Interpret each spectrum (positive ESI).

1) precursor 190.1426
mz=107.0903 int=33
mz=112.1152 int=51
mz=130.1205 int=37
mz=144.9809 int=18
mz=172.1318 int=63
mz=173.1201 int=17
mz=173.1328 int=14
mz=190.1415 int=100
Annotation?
Precursor loses H2O to 172.1318, C2H4O2 to 130.1205. RT = 2.1 min

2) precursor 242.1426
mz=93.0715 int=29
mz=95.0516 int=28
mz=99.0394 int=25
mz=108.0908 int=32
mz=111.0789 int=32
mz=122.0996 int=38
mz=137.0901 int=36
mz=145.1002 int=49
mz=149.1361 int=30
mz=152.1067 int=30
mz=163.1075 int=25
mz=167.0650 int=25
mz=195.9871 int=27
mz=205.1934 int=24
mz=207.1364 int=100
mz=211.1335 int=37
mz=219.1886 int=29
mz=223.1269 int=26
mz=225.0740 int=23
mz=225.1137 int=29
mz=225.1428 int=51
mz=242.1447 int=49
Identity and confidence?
Unassigned. RT = 2.4 min

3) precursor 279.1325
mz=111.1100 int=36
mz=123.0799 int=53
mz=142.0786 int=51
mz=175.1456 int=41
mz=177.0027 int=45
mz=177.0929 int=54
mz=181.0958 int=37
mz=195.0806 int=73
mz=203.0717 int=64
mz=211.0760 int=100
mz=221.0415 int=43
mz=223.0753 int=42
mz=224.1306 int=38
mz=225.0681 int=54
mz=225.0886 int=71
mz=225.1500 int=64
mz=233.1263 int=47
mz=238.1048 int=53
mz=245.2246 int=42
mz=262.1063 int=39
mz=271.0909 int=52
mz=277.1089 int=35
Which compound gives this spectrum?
Precursor loses NH3 to 262.1063, CH2O2 to 233.1263. RT = 2.7 min

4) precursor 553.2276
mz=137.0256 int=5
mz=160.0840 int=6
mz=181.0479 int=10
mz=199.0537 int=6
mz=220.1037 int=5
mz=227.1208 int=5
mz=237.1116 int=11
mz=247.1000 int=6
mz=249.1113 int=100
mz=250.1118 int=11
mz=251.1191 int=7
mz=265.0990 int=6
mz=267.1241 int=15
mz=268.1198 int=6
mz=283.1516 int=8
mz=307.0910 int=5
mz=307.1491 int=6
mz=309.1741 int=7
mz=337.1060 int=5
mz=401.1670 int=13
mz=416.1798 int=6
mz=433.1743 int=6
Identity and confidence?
Ion formula probably C27H37O12+. Estimated probability 0.57. RT = 2.9 min.
Candidates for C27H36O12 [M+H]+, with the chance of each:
  0.30 Lyoniside, COc1cc(C2c3c(cc(OC)c(O)c3OC)CC(CO)C2COC2OCC(O)C(O)C2O)cc(OC)c1O
  0.70 other
Peaks:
  401.1670 = C15H29O12+
  283.1516 = C15H23O5+
  267.1241 = C14H19O5+
  265.0990 = C21H13+
  249.1113 = C14H17O4+
  237.1116 = C13H17O4+
  181.0479 = C9H9O4+

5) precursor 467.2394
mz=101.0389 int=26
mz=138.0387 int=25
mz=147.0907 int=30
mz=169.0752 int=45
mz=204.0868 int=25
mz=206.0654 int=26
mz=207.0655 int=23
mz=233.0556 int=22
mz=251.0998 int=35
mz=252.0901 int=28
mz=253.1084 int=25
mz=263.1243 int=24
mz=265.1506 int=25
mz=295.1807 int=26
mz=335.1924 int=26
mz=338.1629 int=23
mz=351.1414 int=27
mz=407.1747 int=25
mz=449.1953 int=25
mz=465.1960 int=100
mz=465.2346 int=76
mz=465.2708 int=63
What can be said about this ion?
By mass alone: 101.0389 C8H5+. RT = 3.6 min

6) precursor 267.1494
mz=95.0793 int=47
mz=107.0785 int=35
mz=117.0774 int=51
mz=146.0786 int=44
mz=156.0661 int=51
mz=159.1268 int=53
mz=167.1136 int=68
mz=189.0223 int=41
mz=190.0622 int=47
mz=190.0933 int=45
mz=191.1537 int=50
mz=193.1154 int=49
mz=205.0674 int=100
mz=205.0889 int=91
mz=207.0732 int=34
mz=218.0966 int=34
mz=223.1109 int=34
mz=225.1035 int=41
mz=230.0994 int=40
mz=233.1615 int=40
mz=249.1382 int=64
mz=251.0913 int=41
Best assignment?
Precursor loses H2O to 249.1382, H2S to 233.1615, C3H6 to 225.1035. RT = 3.6 min

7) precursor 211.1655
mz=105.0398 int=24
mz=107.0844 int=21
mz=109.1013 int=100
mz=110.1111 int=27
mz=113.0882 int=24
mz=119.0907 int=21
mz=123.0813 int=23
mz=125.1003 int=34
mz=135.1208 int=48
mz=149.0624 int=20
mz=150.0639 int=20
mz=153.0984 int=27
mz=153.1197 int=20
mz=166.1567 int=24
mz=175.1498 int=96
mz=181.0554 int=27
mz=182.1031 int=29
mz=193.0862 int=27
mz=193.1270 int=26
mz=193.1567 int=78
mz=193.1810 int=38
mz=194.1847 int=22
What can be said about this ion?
No annotation. RT = 3.6 min

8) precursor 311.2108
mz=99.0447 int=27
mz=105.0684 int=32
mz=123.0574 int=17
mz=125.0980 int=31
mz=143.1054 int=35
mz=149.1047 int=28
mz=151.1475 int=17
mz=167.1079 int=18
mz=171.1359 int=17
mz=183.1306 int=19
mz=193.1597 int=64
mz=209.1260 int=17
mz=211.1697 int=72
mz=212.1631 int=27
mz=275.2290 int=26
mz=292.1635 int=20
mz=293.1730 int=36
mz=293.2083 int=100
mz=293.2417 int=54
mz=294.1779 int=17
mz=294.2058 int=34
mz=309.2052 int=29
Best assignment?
By mass alone: 151.1475 C11H19+, 99.0447 C5H7O2+. RT = 3.7 min

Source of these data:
Sample origin: Homo sapiens
MS platform: maXis
Preparation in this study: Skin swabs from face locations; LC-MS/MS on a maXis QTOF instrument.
Treatment: Colgate facial cleanser
Time: day 1, 8 hours after first use
Material: facial skin swab
Title: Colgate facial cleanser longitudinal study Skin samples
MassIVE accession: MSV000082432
